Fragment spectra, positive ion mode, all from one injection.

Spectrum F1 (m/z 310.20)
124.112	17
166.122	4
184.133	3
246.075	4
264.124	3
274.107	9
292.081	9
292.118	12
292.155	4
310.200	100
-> By mass alone: 124.112 C8H14N+. No confident formula. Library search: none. Retention time: 171 s.

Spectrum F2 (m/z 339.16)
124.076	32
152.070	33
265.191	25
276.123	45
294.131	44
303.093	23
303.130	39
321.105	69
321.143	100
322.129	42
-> Probably not a sample metabolite as such: calcium adduct ion, CaC15H27N2O4+. Estimated probability 0.58. Retention time: 173 s.

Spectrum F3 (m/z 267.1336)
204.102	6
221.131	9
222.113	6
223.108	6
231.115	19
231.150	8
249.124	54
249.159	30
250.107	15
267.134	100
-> No confident formula. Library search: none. Retention time: 175 s.

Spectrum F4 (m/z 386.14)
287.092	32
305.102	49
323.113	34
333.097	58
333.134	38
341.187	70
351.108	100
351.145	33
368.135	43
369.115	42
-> No confident formula. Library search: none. Retention time: 176 s.

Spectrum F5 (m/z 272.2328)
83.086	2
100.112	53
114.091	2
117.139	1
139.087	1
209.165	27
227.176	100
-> By mass alone: 100.112 C6H14N+. No confident formula. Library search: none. Retention time: 177 s.

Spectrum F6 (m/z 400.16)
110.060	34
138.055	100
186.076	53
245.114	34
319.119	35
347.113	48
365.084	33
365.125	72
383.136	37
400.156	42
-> By mass alone: 138.055 C7H8NO2+, 110.060 C6H8NO+. No confident formula. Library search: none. Retention time: 177 s.

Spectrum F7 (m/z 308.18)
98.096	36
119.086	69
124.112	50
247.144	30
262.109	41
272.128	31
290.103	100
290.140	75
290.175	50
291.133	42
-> By mass alone: 124.112 C8H14N+, 119.086 C9H11+, 98.096 C6H12N+. No confident formula. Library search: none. Retention time: 177 s.

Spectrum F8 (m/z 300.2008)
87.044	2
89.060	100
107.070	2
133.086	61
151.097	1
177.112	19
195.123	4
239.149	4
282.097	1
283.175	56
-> By mass alone: 89.060 C4H9O2+. Possible markers: 89.060 (polyethylene glycol unit). No confident formula. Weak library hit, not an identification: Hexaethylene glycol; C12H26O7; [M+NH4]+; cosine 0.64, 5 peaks. Retention time: 178 s.

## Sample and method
Source given for the study: environmental samples
Acquired on: Q Exactive
Study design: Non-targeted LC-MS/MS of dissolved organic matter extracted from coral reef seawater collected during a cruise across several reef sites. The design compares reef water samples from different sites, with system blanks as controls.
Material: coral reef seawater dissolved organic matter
Setting: coral reef
Extract: PPL solid phase extraction
Study: Coral Reef DOM - HRAMP
